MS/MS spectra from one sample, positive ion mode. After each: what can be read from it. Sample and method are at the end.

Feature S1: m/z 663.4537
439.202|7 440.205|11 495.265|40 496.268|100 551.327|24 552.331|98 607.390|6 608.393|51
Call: Ion formula C42H64O4P+; adduct and structure open. Much of the strong signal is not assigned to this ion. Retention time: 1.5 min.

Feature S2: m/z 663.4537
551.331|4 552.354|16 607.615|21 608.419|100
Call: Ion formula C42H64O4P+; adduct and structure open. This scan alone may not settle the call. Retention time: 1.5 min.

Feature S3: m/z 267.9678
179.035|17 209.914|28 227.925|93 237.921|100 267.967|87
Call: Reads as inorganic or metal-containing ion. (p = 0.80). Retention time: 1.5 min.

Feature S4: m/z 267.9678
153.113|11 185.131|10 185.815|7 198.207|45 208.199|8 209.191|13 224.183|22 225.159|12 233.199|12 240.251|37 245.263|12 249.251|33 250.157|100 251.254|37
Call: Reads as inorganic or metal-containing ion. This scan alone may not settle the call. (p = 0.78). Retention time: 1.5 min.

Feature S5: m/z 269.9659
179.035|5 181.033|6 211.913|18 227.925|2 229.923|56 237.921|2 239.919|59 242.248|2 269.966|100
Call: Reads as inorganic or metal-containing ion. (p = 0.80). Retention time: 1.6 min.

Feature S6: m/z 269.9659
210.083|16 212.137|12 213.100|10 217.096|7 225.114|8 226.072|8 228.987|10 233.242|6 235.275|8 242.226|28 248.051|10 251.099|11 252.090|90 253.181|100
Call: Reads as inorganic or metal-containing ion. This scan alone may not settle the call. (p = 0.78). Retention time: 1.6 min.

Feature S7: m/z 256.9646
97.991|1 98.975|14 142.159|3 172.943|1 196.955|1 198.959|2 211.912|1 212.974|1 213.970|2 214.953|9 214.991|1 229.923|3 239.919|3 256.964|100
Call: Reads as inorganic or metal-containing ion. (p = 0.80). Retention time: 1.6 min.

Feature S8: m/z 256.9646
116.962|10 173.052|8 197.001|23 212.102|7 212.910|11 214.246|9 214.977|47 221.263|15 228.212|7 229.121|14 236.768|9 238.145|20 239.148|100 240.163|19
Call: Reads as inorganic or metal-containing ion. This scan alone may not settle the call. (p = 0.78). Retention time: 1.6 min.

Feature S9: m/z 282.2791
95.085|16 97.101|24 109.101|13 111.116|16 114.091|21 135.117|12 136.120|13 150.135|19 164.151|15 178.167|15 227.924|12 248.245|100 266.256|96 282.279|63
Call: Ion formula C18H36NO+; adduct and structure open. Much of the strong signal is not assigned to this ion. Retention time: 1.6 min.

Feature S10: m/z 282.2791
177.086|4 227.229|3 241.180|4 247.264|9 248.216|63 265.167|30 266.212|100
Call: Tentative composition C18H36NO+. This scan alone may not settle the call. Much of the strong signal is not assigned to this ion. Retention time: 1.7 min.

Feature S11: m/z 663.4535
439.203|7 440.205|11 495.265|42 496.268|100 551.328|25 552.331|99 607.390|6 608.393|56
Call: Ion formula C42H64O4P+; adduct and structure open. Retention time: 1.7 min.

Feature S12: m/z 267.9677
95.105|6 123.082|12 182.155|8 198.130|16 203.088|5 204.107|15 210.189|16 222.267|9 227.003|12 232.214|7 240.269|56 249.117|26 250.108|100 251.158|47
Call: Reads as inorganic or metal-containing ion. This scan alone may not settle the call. (p = 0.78). Retention time: 1.8 min.

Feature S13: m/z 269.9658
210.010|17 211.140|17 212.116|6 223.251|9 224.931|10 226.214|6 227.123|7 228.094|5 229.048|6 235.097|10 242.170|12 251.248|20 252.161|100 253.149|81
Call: Reads as inorganic or metal-containing ion. This scan alone may not settle the call. (p = 0.78). Retention time: 1.8 min.

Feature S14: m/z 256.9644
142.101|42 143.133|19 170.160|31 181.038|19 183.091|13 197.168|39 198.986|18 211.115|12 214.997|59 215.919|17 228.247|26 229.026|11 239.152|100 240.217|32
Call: Reads as inorganic or metal-containing ion. This scan alone may not settle the call. (p = 0.78). Retention time: 1.8 min.

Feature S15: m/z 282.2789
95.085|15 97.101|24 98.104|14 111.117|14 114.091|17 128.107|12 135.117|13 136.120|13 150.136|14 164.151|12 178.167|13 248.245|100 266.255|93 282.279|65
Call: Ion formula C18H36NO+; adduct and structure open. Much of the strong signal is not assigned to this ion. Retention time: 1.9 min.

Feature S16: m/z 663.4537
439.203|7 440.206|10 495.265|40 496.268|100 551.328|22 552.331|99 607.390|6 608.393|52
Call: Ion formula C42H64O4P+; adduct and structure open. Retention time: 1.9 min.

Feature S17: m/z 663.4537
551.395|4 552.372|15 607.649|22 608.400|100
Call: Ion formula C42H64O4P+; adduct and structure open. This scan alone may not settle the call. Retention time: 1.9 min.

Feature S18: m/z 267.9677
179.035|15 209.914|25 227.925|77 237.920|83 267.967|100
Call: Reads as inorganic or metal-containing ion. (p = 0.80). Retention time: 2.0 min.

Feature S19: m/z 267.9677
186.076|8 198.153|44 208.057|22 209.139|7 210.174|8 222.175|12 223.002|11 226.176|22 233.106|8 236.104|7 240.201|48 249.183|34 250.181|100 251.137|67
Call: Reads as inorganic or metal-containing ion. This scan alone may not settle the call. (p = 0.78). Retention time: 2.0 min.

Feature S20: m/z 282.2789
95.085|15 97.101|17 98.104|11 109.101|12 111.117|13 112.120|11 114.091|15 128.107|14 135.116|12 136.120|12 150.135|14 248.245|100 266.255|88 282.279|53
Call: Ion formula C18H36NO+; adduct and structure open. Much of the strong signal is not assigned to this ion. Retention time: 2.0 min.

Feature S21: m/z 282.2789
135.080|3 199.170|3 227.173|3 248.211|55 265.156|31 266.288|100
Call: Tentative composition C18H36NO+. This scan alone may not settle the call. Much of the strong signal is not assigned to this ion. Retention time: 2.0 min.

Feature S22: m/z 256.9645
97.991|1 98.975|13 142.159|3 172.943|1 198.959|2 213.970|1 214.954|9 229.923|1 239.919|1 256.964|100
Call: Reads as inorganic or metal-containing ion. (p = 0.80). Retention time: 2.1 min.

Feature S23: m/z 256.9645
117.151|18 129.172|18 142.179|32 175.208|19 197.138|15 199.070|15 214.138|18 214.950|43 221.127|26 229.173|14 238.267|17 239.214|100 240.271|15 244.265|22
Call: Reads as inorganic or metal-containing ion. This scan alone may not settle the call. (p = 0.78). Retention time: 2.1 min.

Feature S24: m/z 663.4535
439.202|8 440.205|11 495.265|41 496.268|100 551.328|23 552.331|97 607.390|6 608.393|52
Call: Ion formula C42H64O4P+; adduct and structure open. Much of the strong signal is not assigned to this ion. Retention time: 2.1 min.

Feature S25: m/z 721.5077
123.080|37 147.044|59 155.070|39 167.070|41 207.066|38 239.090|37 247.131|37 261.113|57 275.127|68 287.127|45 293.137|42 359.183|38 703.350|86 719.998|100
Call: Low-mass fragments fit 155.070 C8H11O3+. Retention time: 2.3 min.

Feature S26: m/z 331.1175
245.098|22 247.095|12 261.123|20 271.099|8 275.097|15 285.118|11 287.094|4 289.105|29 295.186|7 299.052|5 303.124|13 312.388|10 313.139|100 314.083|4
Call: Tentative composition C18H19O6+. This scan alone may not settle the call. Much of the strong signal is not assigned to this ion. Retention time: 2.3 min.

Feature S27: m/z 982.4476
155.070|100 [C8H11O3+] 173.080|25 [C8H13O4+] 241.107|10 [C12H17O5+] 259.117|11 [C12H19O6+] 345.154|4 [C16H25O8+]
Call: C44H72NO23+; most likely C44H68O23 as [M+NH4]+. No structure assigned. (p = 0.87). Retention time: 2.3 min.
Ranked candidates for C44H68O23 [M+NH4]+: CC(O)CC(=O)OC(C)CC(=O)OC(C)CC(=O)OC(C)CC(=O)OC(C)CC(=O)OC(C)CC(=O)OC(C)CC(=O)OC(C)CC(=O)OC(C)CC(=O)OC(C)CC(=O)OC(C)CC(=O)O (in silico) (0.20); none of these (0.80)

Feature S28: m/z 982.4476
258.975|32 345.063|81 [C20H11NO5+•] 431.120|94 [C21H21NO9+•] 517.232|87 535.230|30 603.302|90 [C32H45NO10+•] 689.306|100 [C25H53O21+] 775.394|64 [C34H63O19+] 793.344|27 [C36H57O19+] 861.412|54 [C41H65O19+] 879.400|81 947.526|54 964.771|53 965.503|75
Call: Tentative composition C44H72NO23+. This scan alone may not settle the call. (p = 0.85). Retention time: 2.3 min.

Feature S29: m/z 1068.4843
139.920|3 155.070|100 [C8H11O3+] 173.080|17 [C8H13O4+] 241.108|6 259.118|12 [C12H19O6+] 772.624|4
Call: C48H78NO25+; most likely C48H74O25 as [M+NH4]+. No structure assigned. This scan alone may not settle the call. (p = 0.84). Retention time: 2.3 min.
Ranked candidates for C48H74O25 [M+NH4]+: CC(O)CC(=O)OC(C)CC(=O)OC(C)CC(=O)OC(C)CC(=O)OC(C)CC(=O)OC(C)CC(=O)OC(C)CC(=O)OC(C)CC(=O)OC(C)CC(=O)OC(C)CC(=O)OC(C)CC(=O)OC(C)CC(=O)O (in silico) (0.17); none of these (0.83)

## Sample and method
Source given for the study: soil microbial community
Instrument: LTQ Orbitrap Velos Pro
Preparation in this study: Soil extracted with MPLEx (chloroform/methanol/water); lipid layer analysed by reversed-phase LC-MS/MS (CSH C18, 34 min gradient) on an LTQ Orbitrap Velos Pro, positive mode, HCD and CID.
Run details: material: arid grassland soil; time: 180 min after wet-up; treatment: rewetting with water to 19% gravimetric water; method: LC-MS/MS positive mode, reversed-phase lipidomics
Study: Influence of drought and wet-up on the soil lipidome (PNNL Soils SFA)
